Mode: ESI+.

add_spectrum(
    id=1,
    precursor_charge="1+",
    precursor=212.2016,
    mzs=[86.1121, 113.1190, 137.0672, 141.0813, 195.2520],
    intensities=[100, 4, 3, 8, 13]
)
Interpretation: Best ion formula, uncertain: C13H26NO+. Much of the strong signal is not assigned to this ion. Observed at 29.0 min.

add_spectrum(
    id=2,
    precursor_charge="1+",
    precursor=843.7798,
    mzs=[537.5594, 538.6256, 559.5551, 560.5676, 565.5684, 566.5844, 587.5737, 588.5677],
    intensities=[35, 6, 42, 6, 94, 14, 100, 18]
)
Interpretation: Best ion formula, uncertain: C53H104NaO5+. Another ion of the same compound would help confirm this. Observed at 29.5 min.

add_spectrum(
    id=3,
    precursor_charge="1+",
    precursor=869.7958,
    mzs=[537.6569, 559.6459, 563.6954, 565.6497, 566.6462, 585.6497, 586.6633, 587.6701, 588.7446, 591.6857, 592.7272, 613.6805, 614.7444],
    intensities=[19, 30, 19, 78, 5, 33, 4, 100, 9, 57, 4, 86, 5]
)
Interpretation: Best ion formula, uncertain: C55H106NaO5+. Another ion of the same compound would help confirm this. Observed at 29.4 min.

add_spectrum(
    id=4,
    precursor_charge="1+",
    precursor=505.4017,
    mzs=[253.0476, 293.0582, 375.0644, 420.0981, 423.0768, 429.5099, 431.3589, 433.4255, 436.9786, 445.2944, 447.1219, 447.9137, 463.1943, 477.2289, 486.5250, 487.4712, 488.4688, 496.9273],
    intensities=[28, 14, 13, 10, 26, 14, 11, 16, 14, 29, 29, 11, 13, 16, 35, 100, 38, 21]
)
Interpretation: Best ion formula, uncertain: C30H53N2O4+. A better scan would help confirm this. Much of the strong signal is not assigned to this ion. Observed at 29.4 min.

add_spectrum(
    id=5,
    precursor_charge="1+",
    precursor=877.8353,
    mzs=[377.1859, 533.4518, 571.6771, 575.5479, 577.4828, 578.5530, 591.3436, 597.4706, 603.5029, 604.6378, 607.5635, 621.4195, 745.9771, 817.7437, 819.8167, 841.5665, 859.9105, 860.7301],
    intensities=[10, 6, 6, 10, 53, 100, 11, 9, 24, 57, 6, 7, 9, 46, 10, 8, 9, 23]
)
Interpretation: Best ion formula, uncertain: C55H109N2O5+. Observed at 29.0 min.

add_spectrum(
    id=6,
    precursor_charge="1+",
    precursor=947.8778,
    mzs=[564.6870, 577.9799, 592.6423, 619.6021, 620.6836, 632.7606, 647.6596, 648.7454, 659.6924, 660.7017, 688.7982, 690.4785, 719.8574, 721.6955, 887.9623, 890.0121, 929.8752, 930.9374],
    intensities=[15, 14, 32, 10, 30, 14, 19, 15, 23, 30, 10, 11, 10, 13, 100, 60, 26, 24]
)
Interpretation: Best ion formula, uncertain: C59H115N2O6+. Another ion of the same compound would help confirm this. Observed at 29.2 min.

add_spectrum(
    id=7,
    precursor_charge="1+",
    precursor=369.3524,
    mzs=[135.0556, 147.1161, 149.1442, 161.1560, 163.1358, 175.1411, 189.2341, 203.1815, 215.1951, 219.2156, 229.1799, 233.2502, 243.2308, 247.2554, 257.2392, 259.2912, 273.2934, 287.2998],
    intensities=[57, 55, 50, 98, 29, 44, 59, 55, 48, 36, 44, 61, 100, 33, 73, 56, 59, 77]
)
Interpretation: The ion is C27H45+. A better scan would help confirm this. Much of the strong signal is not assigned to this ion. Observed at 29.2 min.

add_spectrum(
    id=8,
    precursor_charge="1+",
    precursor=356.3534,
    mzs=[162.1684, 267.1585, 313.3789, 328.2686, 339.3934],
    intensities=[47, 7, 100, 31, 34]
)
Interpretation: The ion is C22H46NO2+. Much of the strong signal is not assigned to this ion. Observed at 29.1 min.

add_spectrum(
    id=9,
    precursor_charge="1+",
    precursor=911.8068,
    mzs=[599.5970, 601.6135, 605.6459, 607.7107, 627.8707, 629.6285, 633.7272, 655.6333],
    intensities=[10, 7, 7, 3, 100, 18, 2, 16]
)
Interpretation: The ion is C57H108NaO6+. A better scan would help confirm this. Much of the strong signal is not assigned to this ion. Observed at 29.1 min.

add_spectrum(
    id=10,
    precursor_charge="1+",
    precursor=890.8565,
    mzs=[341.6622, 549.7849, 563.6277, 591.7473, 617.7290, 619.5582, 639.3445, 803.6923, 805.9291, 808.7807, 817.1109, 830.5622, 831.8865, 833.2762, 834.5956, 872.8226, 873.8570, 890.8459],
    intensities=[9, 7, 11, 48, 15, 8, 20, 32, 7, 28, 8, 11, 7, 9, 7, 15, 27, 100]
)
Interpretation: Best ion formula, uncertain: C57H112NO5+. A better scan would help confirm this. Observed at 29.4 min.

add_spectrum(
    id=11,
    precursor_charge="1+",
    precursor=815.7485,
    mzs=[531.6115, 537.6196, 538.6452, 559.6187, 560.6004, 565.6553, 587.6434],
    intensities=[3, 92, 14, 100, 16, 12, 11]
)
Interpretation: Best ion formula, uncertain: C51H100NaO5+. Another ion of the same compound would help confirm this. Observed at 29.0 min.

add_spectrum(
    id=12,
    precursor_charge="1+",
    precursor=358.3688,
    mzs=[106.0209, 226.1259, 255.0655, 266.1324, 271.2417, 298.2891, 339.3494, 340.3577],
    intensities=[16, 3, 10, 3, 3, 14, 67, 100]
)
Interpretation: The ion is C22H48NO2+. Observed at 29.2 min.

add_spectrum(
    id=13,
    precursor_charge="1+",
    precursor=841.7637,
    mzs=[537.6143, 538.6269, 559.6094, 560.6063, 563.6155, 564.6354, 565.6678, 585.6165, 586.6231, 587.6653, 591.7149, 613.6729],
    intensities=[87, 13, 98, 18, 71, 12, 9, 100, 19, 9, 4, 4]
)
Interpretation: The ion is C53H102NaO5+. Another ion of the same compound would help confirm this. Observed at 29.0 min.

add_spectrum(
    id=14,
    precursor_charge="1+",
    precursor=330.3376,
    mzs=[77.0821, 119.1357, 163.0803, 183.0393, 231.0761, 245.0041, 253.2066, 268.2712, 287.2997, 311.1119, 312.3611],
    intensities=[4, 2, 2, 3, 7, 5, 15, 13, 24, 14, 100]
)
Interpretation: Best ion formula, uncertain: C20H44NO2+. Much of the strong signal is not assigned to this ion. Observed at 29.3 min.

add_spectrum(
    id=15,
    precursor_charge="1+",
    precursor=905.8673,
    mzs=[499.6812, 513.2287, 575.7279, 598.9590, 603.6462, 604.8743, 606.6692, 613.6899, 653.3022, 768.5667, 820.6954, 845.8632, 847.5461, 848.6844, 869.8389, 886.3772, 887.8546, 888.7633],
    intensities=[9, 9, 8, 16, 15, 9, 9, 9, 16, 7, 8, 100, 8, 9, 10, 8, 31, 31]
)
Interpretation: Best ion formula, uncertain: C57H113N2O5+. Observed at 29.4 min.

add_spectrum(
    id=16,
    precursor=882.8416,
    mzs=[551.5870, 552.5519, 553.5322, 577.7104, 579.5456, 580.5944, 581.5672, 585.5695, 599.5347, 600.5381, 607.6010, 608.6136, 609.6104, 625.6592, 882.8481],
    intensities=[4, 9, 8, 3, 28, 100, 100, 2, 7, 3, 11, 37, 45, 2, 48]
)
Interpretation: Best ion formula, uncertain: C55H110NO6+. What was isolated is the M+2 isotope of that ion. Observed at 29.2 min.

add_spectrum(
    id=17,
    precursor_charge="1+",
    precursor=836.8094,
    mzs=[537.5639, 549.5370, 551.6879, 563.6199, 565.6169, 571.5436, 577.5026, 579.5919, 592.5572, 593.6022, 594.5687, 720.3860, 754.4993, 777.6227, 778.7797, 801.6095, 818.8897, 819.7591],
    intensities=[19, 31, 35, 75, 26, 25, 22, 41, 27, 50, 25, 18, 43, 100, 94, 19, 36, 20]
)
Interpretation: Best ion formula, uncertain: C53H106NO5+. A better scan would help confirm this. Observed at 29.3 min.

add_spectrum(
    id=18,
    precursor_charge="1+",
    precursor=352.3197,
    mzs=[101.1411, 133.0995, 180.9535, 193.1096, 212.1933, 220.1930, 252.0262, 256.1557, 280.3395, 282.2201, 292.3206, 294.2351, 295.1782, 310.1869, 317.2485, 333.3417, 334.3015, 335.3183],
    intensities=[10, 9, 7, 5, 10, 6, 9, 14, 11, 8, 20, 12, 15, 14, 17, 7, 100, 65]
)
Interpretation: The ion is C20H43NNaO2+. Another ion of the same compound would help confirm this. Much of the strong signal is not assigned to this ion. Observed at 29.3 min.

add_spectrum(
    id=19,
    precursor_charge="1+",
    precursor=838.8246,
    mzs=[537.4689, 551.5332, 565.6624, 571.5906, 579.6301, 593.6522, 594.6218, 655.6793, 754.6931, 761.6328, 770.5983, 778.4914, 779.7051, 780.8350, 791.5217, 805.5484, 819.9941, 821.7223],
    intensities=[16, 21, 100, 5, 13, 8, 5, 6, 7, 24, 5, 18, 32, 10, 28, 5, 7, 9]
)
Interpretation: Best ion formula, uncertain: C53H108NO5+. A better scan would help confirm this. Observed at 29.5 min.

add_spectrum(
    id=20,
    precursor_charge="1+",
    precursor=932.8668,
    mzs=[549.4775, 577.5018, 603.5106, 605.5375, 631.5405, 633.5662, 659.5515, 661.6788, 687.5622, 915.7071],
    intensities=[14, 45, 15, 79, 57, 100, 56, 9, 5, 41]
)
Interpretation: Best ion formula, uncertain: C59H114NO6+. Observed at 29.1 min.

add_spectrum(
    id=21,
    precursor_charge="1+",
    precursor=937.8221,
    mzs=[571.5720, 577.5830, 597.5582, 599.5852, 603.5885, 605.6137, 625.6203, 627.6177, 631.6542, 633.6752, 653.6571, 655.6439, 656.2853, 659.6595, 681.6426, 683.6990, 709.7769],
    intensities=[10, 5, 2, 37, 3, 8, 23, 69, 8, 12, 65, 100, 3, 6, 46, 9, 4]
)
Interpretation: Best ion formula, uncertain: C61H109O6+. A better scan would help confirm this. Observed at 29.1 min.

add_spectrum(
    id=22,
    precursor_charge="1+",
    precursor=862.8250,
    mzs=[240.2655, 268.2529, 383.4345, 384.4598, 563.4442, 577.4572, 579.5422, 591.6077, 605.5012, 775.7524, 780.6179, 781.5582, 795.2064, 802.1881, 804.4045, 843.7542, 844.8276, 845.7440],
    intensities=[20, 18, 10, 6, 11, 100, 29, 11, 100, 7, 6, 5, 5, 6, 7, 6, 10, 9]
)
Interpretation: Best ion formula, uncertain: C55H108NO5+. Much of the strong signal is not assigned to this ion. Observed at 29.3 min.

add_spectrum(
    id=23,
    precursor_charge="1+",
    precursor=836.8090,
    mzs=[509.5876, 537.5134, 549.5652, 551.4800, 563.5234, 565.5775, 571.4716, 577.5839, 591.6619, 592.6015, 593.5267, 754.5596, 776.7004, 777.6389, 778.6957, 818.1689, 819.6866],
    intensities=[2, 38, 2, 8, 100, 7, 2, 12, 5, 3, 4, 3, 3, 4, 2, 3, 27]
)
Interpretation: Best ion formula, uncertain: C53H106NO5+. Observed at 28.9 min.

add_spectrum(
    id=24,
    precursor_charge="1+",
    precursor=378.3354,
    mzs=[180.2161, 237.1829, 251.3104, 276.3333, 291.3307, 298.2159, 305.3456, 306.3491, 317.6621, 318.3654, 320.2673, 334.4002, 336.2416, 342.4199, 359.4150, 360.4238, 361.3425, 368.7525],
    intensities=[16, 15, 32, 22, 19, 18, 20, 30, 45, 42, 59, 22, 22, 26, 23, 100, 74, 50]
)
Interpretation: The ion is C22H45NNaO2+. Another ion of the same compound would help confirm this. Much of the strong signal is not assigned to this ion. Observed at 29.3 min.

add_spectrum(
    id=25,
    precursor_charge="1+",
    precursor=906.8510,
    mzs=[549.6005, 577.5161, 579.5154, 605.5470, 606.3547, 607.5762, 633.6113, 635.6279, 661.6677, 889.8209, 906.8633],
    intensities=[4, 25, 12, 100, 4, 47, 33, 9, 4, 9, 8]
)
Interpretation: The ion is C57H112NO6+. A better scan would help confirm this. Observed at 29.2 min.

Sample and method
Organism or sample type: Homo sapiens
Instrument: LTQ Orbitrap Velos
Preparation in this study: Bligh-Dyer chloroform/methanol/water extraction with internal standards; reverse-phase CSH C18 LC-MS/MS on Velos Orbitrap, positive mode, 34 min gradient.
This injection: treatment: viral protein NSP5 C145A mutant plasmid; time: 48 h; strain: HEK293T; material: cells
Dataset: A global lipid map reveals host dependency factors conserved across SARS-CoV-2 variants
